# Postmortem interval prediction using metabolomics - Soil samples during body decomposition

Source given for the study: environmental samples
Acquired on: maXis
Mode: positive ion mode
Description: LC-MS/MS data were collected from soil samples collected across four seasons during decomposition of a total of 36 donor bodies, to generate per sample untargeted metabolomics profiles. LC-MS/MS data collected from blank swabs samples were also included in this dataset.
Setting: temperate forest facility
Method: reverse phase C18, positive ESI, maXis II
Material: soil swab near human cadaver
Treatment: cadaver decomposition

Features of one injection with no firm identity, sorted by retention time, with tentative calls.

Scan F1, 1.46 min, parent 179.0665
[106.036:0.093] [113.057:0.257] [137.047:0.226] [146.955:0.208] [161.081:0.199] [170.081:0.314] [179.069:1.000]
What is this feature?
Best ion formula, uncertain: C8H12NaO3+. Another ion of the same compound would help confirm this.

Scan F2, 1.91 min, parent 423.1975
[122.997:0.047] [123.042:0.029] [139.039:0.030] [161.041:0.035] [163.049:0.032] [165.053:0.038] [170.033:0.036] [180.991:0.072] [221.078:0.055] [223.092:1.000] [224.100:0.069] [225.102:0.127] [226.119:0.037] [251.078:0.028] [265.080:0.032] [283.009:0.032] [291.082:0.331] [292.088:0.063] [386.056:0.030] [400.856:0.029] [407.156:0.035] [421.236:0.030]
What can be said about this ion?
Best ion formula, uncertain: C20H32NaO8+. The call may need more than this one scan.
Fragment ions: 291.082: C13H16NaO6+ | 223.092: C10H16NaO4+ | 221.078: C10H14NaO4+

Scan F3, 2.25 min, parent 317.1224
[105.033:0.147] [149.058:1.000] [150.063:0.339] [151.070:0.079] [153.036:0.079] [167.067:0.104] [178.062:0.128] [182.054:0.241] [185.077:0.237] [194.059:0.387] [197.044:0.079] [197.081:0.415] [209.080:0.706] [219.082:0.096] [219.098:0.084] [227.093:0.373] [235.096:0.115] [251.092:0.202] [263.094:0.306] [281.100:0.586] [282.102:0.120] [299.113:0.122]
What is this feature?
Ion C14H21O8+, likely [M+H]+ of C14H20O8; structure open.
Fragment ions: 299.113: C14H19O7+ | 281.100: C14H17O6+ | 263.094: C14H15O5+ | 251.092: C13H15O5+ | 235.096: C13H15O4+ | 227.093: C11H15O5+ | 209.080: C11H13O4+ | 197.081: C10H13O4+ | 197.044: C9H9O5+ | 149.058: C9H9O2+ | 105.033: C7H5O+

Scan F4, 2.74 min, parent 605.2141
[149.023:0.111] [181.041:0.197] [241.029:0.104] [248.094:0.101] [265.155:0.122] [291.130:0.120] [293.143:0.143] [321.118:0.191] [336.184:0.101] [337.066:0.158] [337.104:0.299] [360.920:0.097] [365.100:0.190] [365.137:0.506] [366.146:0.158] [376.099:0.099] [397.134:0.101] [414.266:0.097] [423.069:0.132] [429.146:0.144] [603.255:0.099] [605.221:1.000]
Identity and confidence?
Likely Lyoniresinol 9'-glucoside, COc1cc(C2c3c(cc(OC)c(O)c3OC)CC(CO)C2COC2OC(CO)C(O)C(O)C2O)cc(OC)c1O or a close isomer (C28H38O13, [M+Na]+). Another ion of the same compound would help confirm this.
Fragment ions: 605.221: C28H38NaO13+ precursor | 365.137: C20H22NaO5+ | 365.100: C19H18NaO6+ | 337.104: C18H18NaO5+ | 337.066: C17H14NaO6+ | 265.155: C17H22NaO+ | 149.023: C8H5O3+

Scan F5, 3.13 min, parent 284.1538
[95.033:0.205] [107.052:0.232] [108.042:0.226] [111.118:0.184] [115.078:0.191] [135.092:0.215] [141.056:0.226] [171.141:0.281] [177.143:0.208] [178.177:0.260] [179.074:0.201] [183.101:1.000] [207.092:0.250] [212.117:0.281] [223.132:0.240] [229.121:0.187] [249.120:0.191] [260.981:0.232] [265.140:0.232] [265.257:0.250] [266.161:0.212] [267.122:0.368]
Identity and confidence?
Precursor loses H2O + NH3 to 249.120. Small ions: 111.118 C8H15+.

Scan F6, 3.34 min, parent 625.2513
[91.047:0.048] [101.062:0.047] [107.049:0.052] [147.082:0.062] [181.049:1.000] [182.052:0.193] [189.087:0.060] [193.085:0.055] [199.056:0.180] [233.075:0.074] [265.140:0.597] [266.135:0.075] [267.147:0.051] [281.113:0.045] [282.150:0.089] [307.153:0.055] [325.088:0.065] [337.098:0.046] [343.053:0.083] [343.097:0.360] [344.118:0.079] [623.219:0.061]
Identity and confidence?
Best ion formula, uncertain: C30H41O14+. A better scan would help confirm this.
Ranked candidates for C30H40O14 [M+H]+: COc1cc(C(=O)OCC2OC(OC3CC4(C)COC(C)(C3)C4(O)C=CC(C)=CC(=O)O)C(O)C(O)C2O)cc(OC)c1O (0.21) | O=C(O)c1cc2cc(c1)OCCOCCOCCOCCOc1cc(cc(C(=O)O)c1)OCCOCCOCCOCCO2 (0.05) | not listed (0.74)
Fragment ions: 343.097: C22H15O4+ | 307.153: C17H23O5+ | 193.085: C11H13O3+ | 181.049: C9H9O4+ | 147.082: C10H11O+ | 107.049: C7H7O+

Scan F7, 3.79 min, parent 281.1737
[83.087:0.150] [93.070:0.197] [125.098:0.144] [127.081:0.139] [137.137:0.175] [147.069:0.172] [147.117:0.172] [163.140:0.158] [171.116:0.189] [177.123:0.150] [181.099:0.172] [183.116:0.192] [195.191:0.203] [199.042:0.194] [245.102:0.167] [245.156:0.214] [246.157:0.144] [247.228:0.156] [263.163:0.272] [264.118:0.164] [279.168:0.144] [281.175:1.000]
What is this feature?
The ion is C16H25O4+.

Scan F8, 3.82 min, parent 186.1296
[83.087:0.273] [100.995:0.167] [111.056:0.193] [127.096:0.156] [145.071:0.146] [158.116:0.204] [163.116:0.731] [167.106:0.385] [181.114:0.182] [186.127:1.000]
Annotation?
Unassigned.
